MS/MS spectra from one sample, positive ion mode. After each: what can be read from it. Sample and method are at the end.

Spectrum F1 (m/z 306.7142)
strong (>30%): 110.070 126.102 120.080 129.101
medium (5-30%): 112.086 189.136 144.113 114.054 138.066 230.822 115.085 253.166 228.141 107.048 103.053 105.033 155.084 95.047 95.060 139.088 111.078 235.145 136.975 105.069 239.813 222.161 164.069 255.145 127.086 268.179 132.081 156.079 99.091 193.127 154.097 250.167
Small ions: 99.091 C5H11N2+. tR 4.5 min.

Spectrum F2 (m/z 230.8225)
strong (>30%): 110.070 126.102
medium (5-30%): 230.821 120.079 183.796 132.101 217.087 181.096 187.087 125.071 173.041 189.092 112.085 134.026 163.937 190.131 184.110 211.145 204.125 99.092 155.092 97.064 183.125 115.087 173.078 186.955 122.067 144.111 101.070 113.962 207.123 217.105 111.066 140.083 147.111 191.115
No annotation. tR 4.6 min.

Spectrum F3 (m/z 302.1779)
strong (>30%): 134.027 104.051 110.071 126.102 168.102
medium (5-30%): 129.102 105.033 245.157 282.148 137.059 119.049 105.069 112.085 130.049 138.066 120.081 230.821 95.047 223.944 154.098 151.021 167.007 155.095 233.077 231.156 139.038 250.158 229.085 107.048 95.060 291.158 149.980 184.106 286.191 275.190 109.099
Ranked ion formulas (unconfirmed): C15H28NO3S+ (score 0.16, explains 84%). tR 4.6 min.

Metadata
Source: Photorhabdus or Xenorhabdus
Mass spectrometer: impact
Preparation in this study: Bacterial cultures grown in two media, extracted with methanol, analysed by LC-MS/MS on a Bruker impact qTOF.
Method: Bruker impact qTOF LC-MS/MS
Material: bacterial culture extract
Extract: methanol
Project: PhotoXeno Thai screen
Accession: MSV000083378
